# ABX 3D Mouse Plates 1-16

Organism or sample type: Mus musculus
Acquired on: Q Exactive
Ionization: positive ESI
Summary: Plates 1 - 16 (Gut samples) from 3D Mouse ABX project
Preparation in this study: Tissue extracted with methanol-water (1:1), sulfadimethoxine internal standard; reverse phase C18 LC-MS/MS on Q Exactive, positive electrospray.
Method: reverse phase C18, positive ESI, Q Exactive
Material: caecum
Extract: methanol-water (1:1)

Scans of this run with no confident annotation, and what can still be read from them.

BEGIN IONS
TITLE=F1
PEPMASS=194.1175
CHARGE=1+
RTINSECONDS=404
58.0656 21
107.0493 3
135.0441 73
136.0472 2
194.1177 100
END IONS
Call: Precursor loses C3H9N to 135.0441. Assigned ions: 135.0441 C8H7O2+, 58.0656 C3H8N+. Tentatively (4-carboxyphenyl)methyl-trimethylazanium, C[N+](C)(C)Cc1ccc(C(=O)O)cc1 (C11H16NO2, [M]+). (p = 0.58).
Candidates for C11H16NO2 [M]+, with the chance of each: (4-carboxyphenyl)methyl-trimethylazanium, C[N+](C)(C)Cc1ccc(C(=O)O)cc1 0.58; (3-carboxyphenyl)methyl-trimethylazanium, C[N+](C)(C)Cc1cccc(C(=O)O)c1 0.06; not listed 0.36

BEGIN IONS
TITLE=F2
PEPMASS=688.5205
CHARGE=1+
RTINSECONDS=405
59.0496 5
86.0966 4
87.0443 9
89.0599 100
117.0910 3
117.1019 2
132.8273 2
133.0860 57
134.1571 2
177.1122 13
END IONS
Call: Main product ions: 177.1122 C8H17O4+, 133.0860 C6H13O3+, 89.0599 C4H9O2+, 87.0443 C4H7O2+, 59.0496 C3H7O+. Ion C34H74NO12+, likely [M+NH4]+ of C34H70O12; structure open. Class: Organooxygen compounds. (p = 0.87).
Candidates for C34H70O12 [M+NH4]+, with the chance of each: CCCCCCCCCCCCOCCOCCOCCOCCOCCOCCOCCOCCOCCOCCOCCO 0.36; CCCCCCCCCCC(C)OCCOCCOCCOCCOCCOCCOCCOCCOCCOCCOCCO (in silico) 0.04; not listed 0.60

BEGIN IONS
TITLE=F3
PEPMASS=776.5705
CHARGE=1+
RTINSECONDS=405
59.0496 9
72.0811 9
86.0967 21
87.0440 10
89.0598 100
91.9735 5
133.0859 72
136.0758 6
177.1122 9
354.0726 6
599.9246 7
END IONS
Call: Peaks explained: 133.0859 C6H13O3+, 89.0598 C4H9O2+, 87.0440 C4H7O2+, 59.0496 C3H7O+. Ion formula probably C38H82NO14+. (p = 0.59)

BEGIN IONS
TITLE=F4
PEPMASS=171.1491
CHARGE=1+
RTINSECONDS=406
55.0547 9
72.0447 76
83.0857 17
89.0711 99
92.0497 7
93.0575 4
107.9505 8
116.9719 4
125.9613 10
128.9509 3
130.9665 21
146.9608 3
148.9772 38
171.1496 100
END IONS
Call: Fragments: 89.0711 C3H9N2O+, 83.0857 C6H11+, 72.0447 C3H6NO+. Tentatively 3-Cyclohexyl-1,1-dimethylurea, CN(C)C(=O)NC1CCCCC1 (C9H18N2O, [M+H]+). (p = 0.57).
Candidates for C9H18N2O [M+H]+, with the chance of each: 3-Cyclohexyl-1,1-dimethylurea, CN(C)C(=O)NC1CCCCC1 0.57; not listed 0.43

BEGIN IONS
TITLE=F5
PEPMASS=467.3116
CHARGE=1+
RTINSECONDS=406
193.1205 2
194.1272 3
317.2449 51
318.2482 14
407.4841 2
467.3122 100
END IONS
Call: Ion formula probably C28H44NaO4+. A better scan would help confirm this. (p = 0.58)

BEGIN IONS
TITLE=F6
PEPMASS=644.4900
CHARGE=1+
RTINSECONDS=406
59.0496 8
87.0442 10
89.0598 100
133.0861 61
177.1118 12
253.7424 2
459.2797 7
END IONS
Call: Assigned ions: 177.1118 C8H17O4+, 133.0861 C6H13O3+, 89.0598 C4H9O2+. Ion C32H70NO11+, likely [M+NH4]+ of C32H66O11; structure open. Class: Organooxygen compounds. (p = 0.89).
Candidates for C32H66O11 [M+NH4]+, with the chance of each: CCCCCCCCCCCCOCCOCCOCCOCCOCCOCCOCCOCCOCCOCCO 0.37; CC(C)CC(C)CC(CC(C)C)OCCOCCOCCOCCOCCOCCOCCOCCOCCOCCO 0.06; CCCCCCCCCCC(C)OCCOCCOCCOCCOCCOCCOCCOCCOCCOCCO (in silico) 0.04; not listed 0.53

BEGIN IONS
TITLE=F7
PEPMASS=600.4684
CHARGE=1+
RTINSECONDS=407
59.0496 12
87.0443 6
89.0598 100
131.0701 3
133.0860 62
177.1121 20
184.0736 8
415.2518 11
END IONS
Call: Assigned ions: 177.1121 C8H17O4+, 133.0860 C6H13O3+, 89.0598 C4H9O2+. Likely Polidocanol, CCCCCCCCCCCCOCCOCCOCCOCCOCCOCCOCCOCCOCCO or a close isomer (C30H62O10, [M+NH4]+). Class: Organooxygen compounds. (p = 0.85).
Candidates for C30H62O10 [M+NH4]+, with the chance of each: Polidocanol, CCCCCCCCCCCCOCCOCCOCCOCCOCCOCCOCCOCCOCCO 0.85; not listed 0.15

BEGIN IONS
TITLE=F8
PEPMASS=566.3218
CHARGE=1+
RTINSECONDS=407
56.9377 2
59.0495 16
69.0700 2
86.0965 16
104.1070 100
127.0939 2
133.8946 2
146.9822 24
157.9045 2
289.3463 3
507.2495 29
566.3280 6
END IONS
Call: Precursor loses C3H9N to 507.2495. Fragments: 507.2495 C25H41NaO7P+, 146.9822 C2H5NaO4P+, 104.1070 C5H14NO+. A weak lead: LPC 20:4, C28H50NO7P, [M+Na]+. (p = 0.54)

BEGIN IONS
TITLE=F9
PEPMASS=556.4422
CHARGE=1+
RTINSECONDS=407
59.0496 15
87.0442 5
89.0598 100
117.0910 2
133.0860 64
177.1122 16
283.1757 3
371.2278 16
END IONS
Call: Peaks explained: 133.0860 C6H13O3+, 89.0598 C4H9O2+. Likely Octaethylene glycol monododecyl ether, CCCCCCCCCCCCOCCOCCOCCOCCOCCOCCOCCOCCO or a close isomer (C28H58O9, [M+NH4]+). Class: Organooxygen compounds. (p = 0.74).
Candidates for C28H58O9 [M+NH4]+, with the chance of each: Octaethylene glycol monododecyl ether, CCCCCCCCCCCCOCCOCCOCCOCCOCCOCCOCCOCCO 0.74; not listed 0.26

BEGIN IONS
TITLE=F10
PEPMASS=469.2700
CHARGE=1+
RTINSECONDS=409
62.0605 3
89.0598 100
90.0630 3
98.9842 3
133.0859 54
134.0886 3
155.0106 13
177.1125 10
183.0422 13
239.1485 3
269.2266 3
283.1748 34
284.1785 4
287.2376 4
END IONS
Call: Ion formula probably C23H43NaO6P+. This ion alone may not settle the call. (p = 0.71)

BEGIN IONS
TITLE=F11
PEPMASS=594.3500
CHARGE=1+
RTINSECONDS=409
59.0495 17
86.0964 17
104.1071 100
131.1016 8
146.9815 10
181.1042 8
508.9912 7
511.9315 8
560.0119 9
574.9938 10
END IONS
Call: Main product ions: 146.9815 C2H5NaO4P+, 104.1071 C5H14NO+, 86.0964 C5H12N+, 59.0495 C3H7O+. A weak lead: LPC 22:4, C30H54NO7P, [M+Na]+. (p = 0.58)

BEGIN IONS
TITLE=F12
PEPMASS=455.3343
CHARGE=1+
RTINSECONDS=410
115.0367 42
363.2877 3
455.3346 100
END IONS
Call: Fragments: 363.2877 C21H40NaO3+, 115.0367 C3H8NaO3+. Ion C24H48NaO6+, likely [M+Na]+ of C24H48O6; structure open. (p = 1.00)

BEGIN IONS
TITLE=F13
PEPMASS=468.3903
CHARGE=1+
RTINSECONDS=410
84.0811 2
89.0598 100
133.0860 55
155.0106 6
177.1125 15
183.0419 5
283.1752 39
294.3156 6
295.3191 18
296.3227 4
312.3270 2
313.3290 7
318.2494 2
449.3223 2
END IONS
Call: Ion C24H54NO7+, likely [M+NH4]+ of C24H50O7; structure open. Class: Organooxygen compounds. (p = 0.90).
Candidates for C24H50O7 [M+NH4]+, with the chance of each: Hexaethylene glycol monododecyl ether, CCCCCCCCCCCCOCCOCCOCCOCCOCCOCCO 0.15; CCCCCCCCCCC(C)OCCOCCOCCOCCOCCOCCO (in silico) 0.05; CCCCCCCC(CCCC)OCCOCCOCCOCCOCCOCCO 0.04; not listed 0.76

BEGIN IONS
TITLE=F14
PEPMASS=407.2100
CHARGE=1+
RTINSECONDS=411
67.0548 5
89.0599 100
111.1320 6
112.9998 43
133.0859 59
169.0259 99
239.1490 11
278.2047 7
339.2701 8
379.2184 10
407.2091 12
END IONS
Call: By mass alone: 89.0599 C4H9O2+, 67.0548 C5H7+. Often a marker: 89.0599 (polyethylene glycol unit); isomers are possible. Formula: undetermined. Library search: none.

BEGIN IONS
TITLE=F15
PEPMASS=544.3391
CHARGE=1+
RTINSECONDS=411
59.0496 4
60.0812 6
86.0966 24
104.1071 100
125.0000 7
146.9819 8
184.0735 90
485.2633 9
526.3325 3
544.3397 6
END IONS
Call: Main product ions: 184.0735 C5H15NO4P+, 125.0000 C2H6O4P+, 104.1071 C5H14NO+, 86.0966 C5H12N+, 60.0812 C3H10N+. A weak lead: LPC 20:4, C28H50NO7P, [M+H]+. (p = 0.61)

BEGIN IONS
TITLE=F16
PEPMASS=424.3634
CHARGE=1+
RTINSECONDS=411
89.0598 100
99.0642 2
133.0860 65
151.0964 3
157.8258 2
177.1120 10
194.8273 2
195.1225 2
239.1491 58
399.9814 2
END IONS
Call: Likely Laureth-5, CCCCCCCCCCCCOCCOCCOCCOCCOCCO or a close isomer (C22H46O6, [M+NH4]+). Class: Organooxygen compounds. (p = 0.78).
Candidates for C22H46O6 [M+NH4]+, with the chance of each: Laureth-5, CCCCCCCCCCCCOCCOCCOCCOCCOCCO 0.49; CCCCCCCCCCC(C)OCCOCCOCCOCCOCCO 0.17; CCCCCCCCCC(CC)OCCOCCOCCOCCOCCO 0.09; CCCCCCCC(CCCC)OCCOCCOCCOCCOCCO 0.04; not listed 0.21

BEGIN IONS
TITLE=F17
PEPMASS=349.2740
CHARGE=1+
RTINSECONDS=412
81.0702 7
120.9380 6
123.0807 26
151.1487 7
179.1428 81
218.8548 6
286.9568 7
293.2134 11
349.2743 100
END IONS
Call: Peaks explained: 179.1428 C12H19O+, 123.0807 C8H11O+, 81.0702 C6H9+. Tentatively 12,15-Epoxy-13,14-dimethyleicosa-10,12,14-trienoic acid, CCCCCc1oc(C=CCCCCCCCCC(=O)O)c(C)c1C or a related isomer (C22H36O3, [M+H]+). (p = 0.50).
Candidates for C22H36O3 [M+H]+, with the chance of each: 12,15-Epoxy-13,14-dimethyleicosa-10,12,14-trienoic acid, CCCCCc1oc(C=CCCCCCCCCC(=O)O)c(C)c1C 0.38; not listed 0.62

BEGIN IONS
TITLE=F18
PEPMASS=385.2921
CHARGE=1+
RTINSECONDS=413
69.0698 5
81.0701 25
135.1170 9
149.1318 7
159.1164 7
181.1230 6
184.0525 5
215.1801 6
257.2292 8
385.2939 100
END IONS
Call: Tentatively 3,6,9,12-Tetraoxatetracosan-1-ol, CCCCCCCCCCCCOCCOCCOCCOCCO or a related isomer (C20H42O5, [M+Na]+). This ion alone may not settle the call. (p = 0.60)

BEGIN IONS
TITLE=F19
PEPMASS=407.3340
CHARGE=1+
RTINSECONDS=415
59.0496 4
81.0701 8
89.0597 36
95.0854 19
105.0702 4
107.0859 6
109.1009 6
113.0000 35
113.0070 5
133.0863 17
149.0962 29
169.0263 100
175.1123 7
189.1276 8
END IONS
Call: By mass alone: 149.0962 C10H13O+, 133.0863 C6H13O3+, 109.1009 C8H13+, 107.0859 C8H11+, 95.0854 C7H11+, 89.0597 C4H9O2+, 81.0701 C6H9+. Often a marker: 133.0863 (polyethylene glycol unit), 89.0597 (polyethylene glycol unit); isomers are possible. Formula: undetermined. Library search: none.

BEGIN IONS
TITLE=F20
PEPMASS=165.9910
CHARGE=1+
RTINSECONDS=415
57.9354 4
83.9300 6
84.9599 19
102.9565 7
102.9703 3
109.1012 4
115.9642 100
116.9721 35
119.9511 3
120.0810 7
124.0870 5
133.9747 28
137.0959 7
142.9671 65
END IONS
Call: Likely inorganic or metal-containing ion. (p = 0.80)

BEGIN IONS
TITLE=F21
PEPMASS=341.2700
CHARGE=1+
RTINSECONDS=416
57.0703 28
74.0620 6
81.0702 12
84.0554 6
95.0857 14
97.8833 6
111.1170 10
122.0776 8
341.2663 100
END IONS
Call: Candidate ion formulas, none certain: C21H33N4+ 0.72. If C21H33N4+: peaks explained: 111.1170 C8H15+, 95.0857 C7H11+, 81.0702 C6H9+, 57.0703 C4H9+. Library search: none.

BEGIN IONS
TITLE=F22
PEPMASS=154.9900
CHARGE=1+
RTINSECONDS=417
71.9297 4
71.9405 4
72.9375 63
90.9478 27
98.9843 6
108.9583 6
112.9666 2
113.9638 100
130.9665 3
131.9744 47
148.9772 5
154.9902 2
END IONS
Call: Likely inorganic or metal-containing ion. (p = 0.80)

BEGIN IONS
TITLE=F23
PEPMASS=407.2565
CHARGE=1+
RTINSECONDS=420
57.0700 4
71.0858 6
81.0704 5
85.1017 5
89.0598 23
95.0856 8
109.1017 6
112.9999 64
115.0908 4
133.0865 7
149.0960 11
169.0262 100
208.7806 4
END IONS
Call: Fragment formulas: 169.0262 C4H10O5P+, 112.9999 CH6O4P+, 89.0598 C4H9O2+. Ion C20H40O6P+, likely [M+H]+ of C20H39O6P; structure open. (p = 0.79).
Candidates, with the chance of each: CCCCCCCCCCCCCCCC(=O)OCC1COP(=O)(OC)O1 as [M+H]+ (in silico) 0.16; CCCCCCCCCCCCCCCC(=O)OCC(O)COP(=O)(O)OC as [M+H-H2O]+ 0.09; not listed 0.75

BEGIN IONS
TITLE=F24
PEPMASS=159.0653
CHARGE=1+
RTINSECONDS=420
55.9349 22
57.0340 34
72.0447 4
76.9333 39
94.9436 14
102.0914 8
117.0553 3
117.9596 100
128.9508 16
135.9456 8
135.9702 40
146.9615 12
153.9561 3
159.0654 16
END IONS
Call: Ion C7H11O4+, likely [M+H]+ of C7H10O4; structure open. Some main peaks are unassigned, so the spectrum may be mixed.

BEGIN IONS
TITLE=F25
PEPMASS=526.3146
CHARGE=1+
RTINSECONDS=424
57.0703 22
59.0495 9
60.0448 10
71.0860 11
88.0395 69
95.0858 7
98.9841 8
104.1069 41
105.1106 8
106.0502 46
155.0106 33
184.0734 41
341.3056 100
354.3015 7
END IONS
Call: Peaks explained: 341.3056 C21H41O3+, 106.0502 C3H8NO3+, 88.0395 C3H6NO2+. A weak lead: LPS 18:0, C24H48NO9P, [M+H]+. (p = 0.92)

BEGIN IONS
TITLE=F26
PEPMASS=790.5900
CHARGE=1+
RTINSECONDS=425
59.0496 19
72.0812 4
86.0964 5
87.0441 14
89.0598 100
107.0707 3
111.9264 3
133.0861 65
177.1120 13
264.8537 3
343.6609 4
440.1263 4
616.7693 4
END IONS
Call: Peaks explained: 133.0861 C6H13O3+, 89.0598 C4H9O2+, 87.0441 C4H7O2+, 59.0496 C3H7O+. Ion formula probably C39H84NO14+. (p = 0.58).
Candidates for C39H80O14 [M+NH4]+, with the chance of each: CCCCCCCCCCCCCOCCOCCOCCOCCOCCOCCOCCOCCOCCOCCOCCOCCOCCO 0.47; not listed 0.53

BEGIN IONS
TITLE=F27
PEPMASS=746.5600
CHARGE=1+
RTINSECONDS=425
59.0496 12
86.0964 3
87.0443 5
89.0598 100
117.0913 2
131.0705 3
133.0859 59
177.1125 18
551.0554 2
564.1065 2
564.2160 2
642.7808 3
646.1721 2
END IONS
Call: Fragments: 177.1125 C8H17O4+, 133.0859 C6H13O3+, 89.0598 C4H9O2+. Ion C37H80NO13+, likely [M+NH4]+ of C37H76O13; structure open. Class: Organooxygen compounds. (p = 0.88).
Candidates for C37H76O13 [M+NH4]+, with the chance of each: CCCCCCCCCCCCCOCCOCCOCCOCCOCCOCCOCCOCCOCCOCCOCCOCCO 0.46; CC(C)CCCCCCCCCCOCCOCCOCCOCCOCCOCCOCCOCCOCCOCCOCCOCCO 0.04; not listed 0.50

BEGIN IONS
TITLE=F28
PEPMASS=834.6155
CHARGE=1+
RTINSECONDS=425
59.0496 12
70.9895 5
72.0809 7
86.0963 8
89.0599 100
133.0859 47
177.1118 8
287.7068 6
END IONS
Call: Main product ions: 133.0859 C6H13O3+, 89.0599 C4H9O2+. Tentatively CCCCCCCCCCCCCOCCOCCOCCOCCOCCOCCOCCOCCOCCOCCOCCOCCOCCOCCO or a related isomer (C41H84O15, [M+NH4]+). (p = 0.65).
Candidates for C41H84O15 [M+NH4]+, with the chance of each: CCCCCCCCCCCCCOCCOCCOCCOCCOCCOCCOCCOCCOCCOCCOCCOCCOCCOCCO 0.65; not listed 0.35

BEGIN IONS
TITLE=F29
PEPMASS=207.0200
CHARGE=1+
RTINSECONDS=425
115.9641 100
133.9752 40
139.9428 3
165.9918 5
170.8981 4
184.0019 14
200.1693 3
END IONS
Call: Likely inorganic or metal-containing ion. A better scan would help confirm this. (p = 0.78)
